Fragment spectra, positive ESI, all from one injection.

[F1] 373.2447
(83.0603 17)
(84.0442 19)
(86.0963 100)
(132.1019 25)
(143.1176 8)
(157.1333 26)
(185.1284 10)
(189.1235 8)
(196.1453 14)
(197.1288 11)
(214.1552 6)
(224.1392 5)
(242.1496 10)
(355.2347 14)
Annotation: Tentatively Gln-Leu-Ile, CCC(C)C(NC(=O)C(CC(C)C)NC(=O)C(N)CCC(N)=O)C(=O)O or a related isomer (C17H32N4O5, [M+H]+). Retention time: 240 s.
Fragment ions: 83.0603: C4H7N2+; 84.0442: C4H6NO+; 86.0963: C5H12N+; 132.1019: C6H14NO2+; 143.1176: C7H15N2O+; 157.1333: C8H17N2O+; 185.1284: C9H17N2O2+; 189.1235: C8H17N2O3+; 197.1288: C10H17N2O2+; 214.1552: C10H20N3O2+; 224.1392: C11H18N3O2+; 242.1496: C11H20N3O3+; 355.2347: C17H31N4O4+
Structure candidates for C17H32N4O5 [M+H]+, most likely first: Gln-Ile-Leu, CCC(C)C(NC(=O)C(N)CCC(N)=O)C(=O)NC(CC(C)C)C(=O)O, p=0.08; Gln-Leu-Ile, CCC(C)C(NC(=O)C(CC(C)C)NC(=O)C(N)CCC(N)=O)C(=O)O, p=0.05; Gln-Leu-Leu, CC(C)CC(NC(=O)C(CC(C)C)NC(=O)C(N)CCC(N)=O)C(=O)O, p=0.05; none of these, p=0.82

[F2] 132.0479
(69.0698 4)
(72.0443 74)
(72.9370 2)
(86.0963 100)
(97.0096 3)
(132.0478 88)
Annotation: Tentative composition C5H10NOS+. May be an in-source fragment. Retention time: 240 s.

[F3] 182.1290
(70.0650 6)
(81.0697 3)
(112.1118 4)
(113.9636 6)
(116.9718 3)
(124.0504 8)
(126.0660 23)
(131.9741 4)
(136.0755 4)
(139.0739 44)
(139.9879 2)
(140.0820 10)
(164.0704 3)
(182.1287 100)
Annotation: Ion C9H16N3O+, likely [M+H]+ of C9H15N3O; structure open. Retention time: 240 s.
Fragment ions: 70.0650: C4H8N+; 81.0697: C6H9+; 112.1118: C7H14N+; 124.0504: C5H6N3O+; 126.0660: C5H8N3O+; 136.0755: C8H10NO+; 139.0739: C6H9N3O+•; 140.0820: C6H10N3O+; 182.1287: C9H16N3O+ precursor

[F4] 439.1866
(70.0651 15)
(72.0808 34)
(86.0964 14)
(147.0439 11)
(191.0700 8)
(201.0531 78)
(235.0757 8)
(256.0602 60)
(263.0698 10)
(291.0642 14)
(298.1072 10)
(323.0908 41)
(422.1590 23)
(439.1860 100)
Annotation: Ion C24H27N2O6+, likely [M+H]+ of C24H26N2O6; structure open. This scan alone may not settle the call. Retention time: 241 s.
Fragment ions: 70.0651: C4H8N+; 72.0808: C4H10N+; 86.0964: C5H12N+; 147.0439: C9H7O2+; 191.0700: C11H11O3+; 235.0757: C16H11O2+; 256.0602: C14H10NO4+; 263.0698: C17H11O3+; 291.0642: C18H11O4+; 298.1072: C17H16NO4+; 323.0908: C19H15O5+; 422.1590: C24H24NO6+; 439.1860: C24H27N2O6+ precursor

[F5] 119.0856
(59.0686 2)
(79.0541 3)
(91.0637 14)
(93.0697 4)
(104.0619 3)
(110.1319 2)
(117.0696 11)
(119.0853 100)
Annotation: Ion formula C9H11+; adduct and structure open. This scan alone may not settle the call. Retention time: 242 s.

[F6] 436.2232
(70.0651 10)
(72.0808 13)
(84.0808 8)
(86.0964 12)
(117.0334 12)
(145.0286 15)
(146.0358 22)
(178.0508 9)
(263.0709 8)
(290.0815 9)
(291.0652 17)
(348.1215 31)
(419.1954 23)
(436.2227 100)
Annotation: Ion C25H30N3O4+, likely [M+H]+ of C25H29N3O4; structure open. Retention time: 243 s.
Fragment ions: 70.0651: C4H8N+; 72.0808: C4H10N+; 84.0808: C5H10N+; 86.0964: C5H12N+; 117.0334: C8H5O+; 145.0286: C9H5O2+; 263.0709: C17H11O3+; 290.0815: C18H12NO3+; 291.0652: C18H11O4+; 419.1954: C25H27N2O4+; 436.2227: C25H30N3O4+ precursor
Structure candidates for C25H29N3O4 [M+H]+, most likely first: Cadabicine, O=C1C=Cc2ccc(O)c(c2)Oc2ccc(cc2)C=CC(=O)NCCCNCCCCN1, p=0.28; O=C1C=Cc2ccc(cc2)Oc2cc(ccc2O)C=CC(=O)NCCCNCCCCN1 (in silico), p=0.09; none of these, p=0.63

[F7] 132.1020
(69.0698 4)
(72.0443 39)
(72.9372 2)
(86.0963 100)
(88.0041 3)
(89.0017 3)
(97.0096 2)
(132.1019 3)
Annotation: Tentatively Leucine, CC(C)CC(N)C(=O)O or a related isomer (C6H13NO2, [M+H]+). Likely class: Carboxylic acids and derivatives. Retention time: 243 s.
Fragment ions: 69.0698: C5H9+; 72.0443: C3H6NO+; 86.0963: C5H12N+; 132.1019: C6H14NO2+ precursor
Structure candidates for C6H13NO2 [M+H]+, most likely first: Leucine, CC(C)CC(N)C(=O)O, p=0.68; Isoleucine, CCC(C)C(N)C(=O)O, p=0.04; none of these, p=0.28

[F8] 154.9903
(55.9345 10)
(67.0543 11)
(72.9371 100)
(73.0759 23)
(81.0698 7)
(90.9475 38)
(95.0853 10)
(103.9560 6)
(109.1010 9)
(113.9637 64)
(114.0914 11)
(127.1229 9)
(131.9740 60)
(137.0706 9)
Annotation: Likely inorganic or metal-containing ion. Retention time: 244 s.

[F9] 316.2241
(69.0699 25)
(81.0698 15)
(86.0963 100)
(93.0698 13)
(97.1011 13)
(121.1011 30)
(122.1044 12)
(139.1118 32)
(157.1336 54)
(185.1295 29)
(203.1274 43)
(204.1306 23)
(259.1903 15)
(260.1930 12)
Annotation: Ion C15H30N3O4+, likely [M+H]+ of C15H29N3O4; structure open. Retention time: 246 s.
Fragment ions: 69.0699: C5H9+; 81.0698: C6H9+; 86.0963: C5H12N+; 93.0698: C7H9+; 97.1011: C7H13+; 121.1011: C9H13+; 139.1118: C9H15O+; 157.1336: C8H17N2O+; 203.1274: C10H19O4+; 259.1903: C14H27O4+

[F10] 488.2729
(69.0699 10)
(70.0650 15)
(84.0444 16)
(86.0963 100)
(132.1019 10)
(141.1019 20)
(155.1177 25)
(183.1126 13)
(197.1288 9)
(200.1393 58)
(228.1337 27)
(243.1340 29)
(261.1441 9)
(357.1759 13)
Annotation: Ion C21H38N5O8+, likely [M+H]+ of C21H37N5O8; structure open. Retention time: 247 s.
Fragment ions: 69.0699: C5H9+; 70.0650: C4H8N+; 84.0444: C4H6NO+; 86.0963: C5H12N+; 132.1019: C6H14NO2+; 141.1019: C7H13N2O+; 155.1177: C8H15N2O+; 183.1126: C9H15N2O2+; 197.1288: C10H17N2O2+; 200.1393: C9H18N3O2+; 228.1337: C10H18N3O3+; 243.1340: C11H19N2O4+; 261.1441: C11H21N2O5+; 357.1759: C15H25N4O6+

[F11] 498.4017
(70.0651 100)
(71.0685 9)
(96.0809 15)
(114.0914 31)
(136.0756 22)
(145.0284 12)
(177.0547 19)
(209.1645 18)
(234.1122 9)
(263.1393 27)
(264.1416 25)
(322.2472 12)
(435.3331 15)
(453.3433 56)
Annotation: Losses from the precursor: C2H7N to 453.3433. By mass alone: 136.0756 C8H10NO+, 114.0914 C6H12NO+, 96.0809 C6H10N+, 70.0651 C4H8N+. Possible markers: 136.0756 (tyrosine immonium), 70.0651 (proline immonium). Retention time: 248 s.

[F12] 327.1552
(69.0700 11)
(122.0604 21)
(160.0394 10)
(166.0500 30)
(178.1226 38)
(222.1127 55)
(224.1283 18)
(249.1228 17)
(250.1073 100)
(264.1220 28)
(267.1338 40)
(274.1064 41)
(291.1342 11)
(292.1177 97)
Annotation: Ion C15H23N2O6+, likely [M+H]+ of C15H22N2O6; structure open. Retention time: 249 s.
Fragment ions: 69.0700: C5H9+; 122.0604: C7H8NO+; 160.0394: C9H6NO2+; 166.0500: C8H8NO3+; 178.1226: C11H16NO+; 222.1127: C12H16NO3+; 224.1283: C12H18NO3+; 249.1228: C13H17N2O3+; 250.1073: C13H16NO4+; 264.1220: C14H18NO4+; 267.1338: C13H19N2O4+; 274.1064: C15H16NO4+; 291.1342: C15H19N2O4+; 292.1177: C15H18NO5+

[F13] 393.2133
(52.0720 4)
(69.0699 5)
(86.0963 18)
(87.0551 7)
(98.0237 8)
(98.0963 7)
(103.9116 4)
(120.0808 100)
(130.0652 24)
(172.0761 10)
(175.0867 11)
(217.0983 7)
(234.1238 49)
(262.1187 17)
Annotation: Tentatively Asn-Phe-Leu, CC(C)CC(NC(=O)C(Cc1ccccc1)NC(=O)C(N)CC(N)=O)C(=O)O or a related isomer (C19H28N4O5, [M+H]+). Likely class: Polypeptides. Retention time: 250 s.
Fragment ions: 69.0699: C5H9+; 86.0963: C5H12N+; 87.0551: C3H7N2O+; 98.0237: C4H4NO2+; 98.0963: C6H12N+; 120.0808: C8H10N+; 130.0652: C9H8N+; 172.0761: C11H10NO+; 175.0867: C10H11N2O+; 234.1238: C12H16N3O2+; 262.1187: C13H16N3O3+
Structure candidates for C19H28N4O5 [M+H]+, most likely first: Asn-Phe-Leu, CC(C)CC(NC(=O)C(Cc1ccccc1)NC(=O)C(N)CC(N)=O)C(=O)O, p=0.32; Asn-Phe-Ile, CCC(C)C(NC(=O)C(Cc1ccccc1)NC(=O)C(N)CC(N)=O)C(=O)O, p=0.09; none of these, p=0.59

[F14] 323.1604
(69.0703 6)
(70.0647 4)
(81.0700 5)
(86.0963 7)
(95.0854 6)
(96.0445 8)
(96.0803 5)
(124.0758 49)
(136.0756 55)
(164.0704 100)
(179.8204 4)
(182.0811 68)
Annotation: Tentative composition C16H23N2O5+. Retention time: 250 s.
Fragment ions: 69.0703: C5H9+; 70.0647: C4H8N+; 81.0700: C6H9+; 86.0963: C5H12N+; 95.0854: C7H11+; 96.0445: C5H6NO+; 96.0803: C6H10N+; 124.0758: C7H10NO+; 136.0756: C8H10NO+; 164.0704: C9H10NO2+; 182.0811: C9H12NO3+

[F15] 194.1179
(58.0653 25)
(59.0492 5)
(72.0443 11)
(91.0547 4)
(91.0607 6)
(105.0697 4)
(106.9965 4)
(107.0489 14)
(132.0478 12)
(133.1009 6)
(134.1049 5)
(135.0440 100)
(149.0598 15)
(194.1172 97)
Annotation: [M]+ of C11H16NO2; best candidate, uncertain: (4-carboxyphenyl)methyl-trimethylazanium, C[N+](C)(C)Cc1ccc(C(=O)O)cc1. Retention time: 251 s.
Fragment ions: 58.0653: C3H8N+; 59.0492: C3H7O+; 72.0443: C3H6NO+; 91.0547: C7H7+; 107.0489: C7H7O+; 133.1009: C10H13+; 135.0440: C8H7O2+; 149.0598: C9H9O2+; 194.1172: C11H16NO2+ precursor
Structure candidates for C11H16NO2 [M]+, most likely first: (4-carboxyphenyl)methyl-trimethylazanium, C[N+](C)(C)Cc1ccc(C(=O)O)cc1, p=0.54; (3-carboxyphenyl)methyl-trimethylazanium, C[N+](C)(C)Cc1cccc(C(=O)O)c1, p=0.06; none of these, p=0.40

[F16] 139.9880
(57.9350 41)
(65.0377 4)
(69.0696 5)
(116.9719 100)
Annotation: Likely inorganic or metal-containing ion. Retention time: 253 s.

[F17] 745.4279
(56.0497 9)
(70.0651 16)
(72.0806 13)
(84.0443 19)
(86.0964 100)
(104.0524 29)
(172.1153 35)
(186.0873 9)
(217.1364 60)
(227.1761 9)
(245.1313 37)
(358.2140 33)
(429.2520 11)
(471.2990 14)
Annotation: By mass alone: 86.0964 C5H12N+, 84.0443 C4H6NO+, 72.0806 C4H10N+, 70.0651 C4H8N+, 56.0497 C3H6N+. Possible markers: 86.0964 (leucine or isoleucine immonium), 84.0443 (glutamate or glutamine fragment), 70.0651 (proline immonium). Retention time: 254 s.

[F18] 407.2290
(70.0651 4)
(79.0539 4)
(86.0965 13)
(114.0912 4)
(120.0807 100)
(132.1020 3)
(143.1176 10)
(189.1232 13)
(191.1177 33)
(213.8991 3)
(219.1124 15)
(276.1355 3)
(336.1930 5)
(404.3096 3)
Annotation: Ion C20H31N4O5+, likely [M+H]+ of C20H30N4O5; structure open. Retention time: 254 s.
Fragment ions: 86.0965: C5H12N+; 120.0807: C8H10N+; 143.1176: C7H15N2O+; 189.1232: C8H17N2O3+; 191.1177: C11H15N2O+; 219.1124: C12H15N2O2+
Structure candidates for C20H30N4O5 [M+H]+, most likely first: CCC(C)C(NC(=O)CNC(=O)C(Cc1ccccc1)NC(=O)C(C)N)C(=O)O (in silico), p=0.10; CC(C)CC(NC(=O)CNC(=O)C(Cc1ccccc1)NC(=O)C(C)N)C(=O)O (in silico), p=0.03; none of these, p=0.87

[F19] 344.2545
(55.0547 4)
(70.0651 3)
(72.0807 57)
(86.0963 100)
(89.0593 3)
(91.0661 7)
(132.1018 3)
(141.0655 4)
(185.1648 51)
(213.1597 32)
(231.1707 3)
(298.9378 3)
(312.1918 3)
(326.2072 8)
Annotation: Tentatively Val-Leu-Ile, CCC(C)C(NC(=O)C(CC(C)C)NC(=O)C(N)C(C)C)C(=O)O or a related isomer (C17H33N3O4, [M+H]+). Retention time: 256 s.
Fragment ions: 72.0807: C4H10N+; 86.0963: C5H12N+; 185.1648: C10H21N2O+; 213.1597: C11H21N2O2+
Structure candidates for C17H33N3O4 [M+H]+, most likely first: Val-Ile-Ile, CCC(C)C(NC(=O)C(NC(=O)C(N)C(C)C)C(C)CC)C(=O)O, p=0.06; Val-Ile-Leu, CCC(C)C(NC(=O)C(N)C(C)C)C(=O)NC(CC(C)C)C(=O)O, p=0.04; Val-Leu-Ile, CCC(C)C(NC(=O)C(CC(C)C)NC(=O)C(N)C(C)C)C(=O)O, p=0.03; none of these, p=0.87

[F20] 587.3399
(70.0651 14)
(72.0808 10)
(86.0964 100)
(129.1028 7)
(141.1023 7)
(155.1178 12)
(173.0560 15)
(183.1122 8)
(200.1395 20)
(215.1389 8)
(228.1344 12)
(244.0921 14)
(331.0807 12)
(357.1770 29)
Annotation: Ion C26H47N6O9+, likely [M+H]+ of C26H46N6O9; structure open. Retention time: 258 s.
Fragment ions: 70.0651: C4H8N+; 72.0808: C4H10N+; 86.0964: C5H12N+; 129.1028: C6H13N2O+; 141.1023: C7H13N2O+; 155.1178: C8H15N2O+; 183.1122: C9H15N2O2+; 200.1395: C9H18N3O2+; 215.1389: C10H19N2O3+; 228.1344: C10H18N3O3+; 244.0921: C9H14N3O5+; 357.1770: C15H25N4O6+

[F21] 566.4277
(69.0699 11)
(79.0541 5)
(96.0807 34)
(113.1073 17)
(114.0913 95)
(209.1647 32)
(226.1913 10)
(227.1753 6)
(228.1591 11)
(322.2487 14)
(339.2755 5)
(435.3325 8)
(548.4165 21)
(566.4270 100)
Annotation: [M+H]+ of C30H55N5O5; best candidate, uncertain: O=C1CCCCCNC(=O)CCCCCNC(=O)CCCCCNC(=O)CCCCCNC(=O)CCCCCN1. Retention time: 259 s.
Fragment ions: 69.0699: C5H9+; 79.0541: C6H7+; 96.0807: C6H10N+; 113.1073: C6H13N2+; 114.0913: C6H12NO+; 209.1647: C12H21N2O+; 226.1913: C12H24N3O+; 227.1753: C12H23N2O2+; 228.1591: C12H22NO3+; 322.2487: C18H32N3O2+; 339.2755: C18H35N4O2+; 435.3325: C24H43N4O3+; 548.4165: C30H54N5O4+; 566.4270: C30H56N5O5+ precursor
Structure candidates for C30H55N5O5 [M+H]+, most likely first: O=C1CCCCCNC(=O)CCCCCNC(=O)CCCCCNC(=O)CCCCCNC(=O)CCCCCN1, p=0.57; none of these, p=0.43

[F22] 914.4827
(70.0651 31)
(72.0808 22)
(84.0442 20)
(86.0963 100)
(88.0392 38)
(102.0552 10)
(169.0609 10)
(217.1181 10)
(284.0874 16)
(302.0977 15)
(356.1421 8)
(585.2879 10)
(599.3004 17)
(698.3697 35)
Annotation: Tentative composition C40H68N9O15+. Retention time: 259 s.
Fragment ions: 70.0651: C4H8N+; 72.0808: C4H10N+; 84.0442: C4H6NO+; 86.0963: C5H12N+; 88.0392: C3H6NO2+; 102.0552: C4H8NO2+; 169.0609: C7H9N2O3+; 217.1181: C9H17N2O4+; 284.0874: C11H14N3O6+; 302.0977: C11H16N3O7+

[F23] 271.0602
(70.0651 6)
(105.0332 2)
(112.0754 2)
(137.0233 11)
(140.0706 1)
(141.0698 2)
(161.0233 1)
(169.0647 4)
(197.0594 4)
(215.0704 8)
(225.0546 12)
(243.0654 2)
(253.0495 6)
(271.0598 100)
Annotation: Losses from the precursor: H2O to 253.0495, CO to 243.0654, CH2O2 to 225.0546, C2H2O3 to 197.0594. By mass alone: 141.0698 C11H9+, 140.0706 C7H10NO2+, 112.0754 C6H10NO+, 70.0651 C4H8N+. Possible markers: 70.0651 (proline immonium). Retention time: 261 s.

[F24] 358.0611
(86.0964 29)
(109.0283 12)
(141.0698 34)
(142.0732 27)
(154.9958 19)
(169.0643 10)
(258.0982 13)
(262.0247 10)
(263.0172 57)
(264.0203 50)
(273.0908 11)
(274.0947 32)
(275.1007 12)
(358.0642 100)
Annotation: Likely metal adduct ion. Retention time: 262 s.

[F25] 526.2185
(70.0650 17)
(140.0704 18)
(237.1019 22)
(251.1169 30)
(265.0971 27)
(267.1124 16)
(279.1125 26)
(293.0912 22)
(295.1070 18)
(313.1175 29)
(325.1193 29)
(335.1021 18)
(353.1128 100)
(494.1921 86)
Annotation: Losses from the precursor: CH4O to 494.1921. By mass alone: 140.0704 C7H10NO2+, 70.0650 C4H8N+. Possible markers: 70.0650 (proline immonium). Candidate ion formulas, none certain: C27H32N3O8+, score 0.26. Retention time: 265 s.

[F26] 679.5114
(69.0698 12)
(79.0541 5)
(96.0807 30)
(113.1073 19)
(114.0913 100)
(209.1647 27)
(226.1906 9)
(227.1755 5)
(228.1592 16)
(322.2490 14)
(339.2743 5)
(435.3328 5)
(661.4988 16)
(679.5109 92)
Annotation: Likely O=C1CCCCCNC(=O)CCCCCNC(=O)CCCCCNC(=O)CCCCCNC(=O)CCCCCNC(=O)CCCCCN1 (C36H66N6O6, [M+H]+). Retention time: 268 s.
Fragment ions: 69.0698: C5H9+; 79.0541: C6H7+; 96.0807: C6H10N+; 113.1073: C6H13N2+; 114.0913: C6H12NO+; 209.1647: C12H21N2O+; 226.1906: C12H24N3O+; 227.1755: C12H23N2O2+; 228.1592: C12H22NO3+; 322.2490: C18H32N3O2+; 339.2743: C18H35N4O2+; 435.3328: C24H43N4O3+; 661.4988: C36H65N6O5+; 679.5109: C36H67N6O6+ precursor
Structure candidates for C36H66N6O6 [M+H]+, most likely first: O=C1CCCCCNC(=O)CCCCCNC(=O)CCCCCNC(=O)CCCCCNC(=O)CCCCCNC(=O)CCCCCN1, p=0.74; none of these, p=0.26

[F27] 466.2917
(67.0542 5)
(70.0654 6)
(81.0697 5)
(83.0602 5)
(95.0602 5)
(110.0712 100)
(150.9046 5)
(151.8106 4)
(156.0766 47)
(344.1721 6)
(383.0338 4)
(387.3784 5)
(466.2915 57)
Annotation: Tentative composition C24H40N3O6+. Retention time: 269 s.
Fragment ions: 67.0542: C5H7+; 70.0654: C4H8N+; 81.0697: C6H9+; 83.0602: C4H7N2+; 95.0602: C5H7N2+; 110.0712: C5H8N3+; 156.0766: C6H10N3O2+; 466.2915: C24H40N3O6+ precursor

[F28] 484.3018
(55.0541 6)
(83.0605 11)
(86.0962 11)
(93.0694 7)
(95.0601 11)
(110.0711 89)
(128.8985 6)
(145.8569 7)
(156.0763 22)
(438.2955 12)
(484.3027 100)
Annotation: Ion C24H42N3O7+, likely [M+H]+ of C24H41N3O7; structure open. This scan alone may not settle the call. Retention time: 273 s.
Fragment ions: 55.0541: C4H7+; 83.0605: C4H7N2+; 86.0962: C5H12N+; 93.0694: C7H9+; 95.0601: C5H7N2+; 110.0711: C5H8N3+; 156.0763: C6H10N3O2+; 438.2955: C23H40N3O5+; 484.3027: C24H42N3O7+ precursor

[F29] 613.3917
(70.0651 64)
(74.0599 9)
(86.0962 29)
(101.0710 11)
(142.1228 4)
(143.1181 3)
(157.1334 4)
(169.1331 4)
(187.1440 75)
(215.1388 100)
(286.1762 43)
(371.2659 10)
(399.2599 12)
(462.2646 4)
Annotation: Tentatively CCC(C)C(NC(=O)C(N)C(C)O)C(=O)NC(CC(C)C)C(=O)NC(C)C(=O)N1CCCC1C(=O)NC(C(=O)O)C(C)C or a related isomer (C29H52N6O8, [M+H]+). Retention time: 273 s.
Fragment ions: 70.0651: C4H8N+; 74.0599: C3H8NO+; 86.0962: C5H12N+; 101.0710: C4H9N2O+; 157.1334: C8H17N2O+; 187.1440: C9H19N2O2+; 215.1388: C10H19N2O3+; 286.1762: C13H24N3O4+; 371.2659: C18H35N4O4+; 399.2599: C19H35N4O5+

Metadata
Sample origin: Mus musculus
Mass spectrometer: Q Exactive
Run details: material: feces; extract: 70% methanol; genotype: wild type
Title: BAAT knockout mouse metabolome
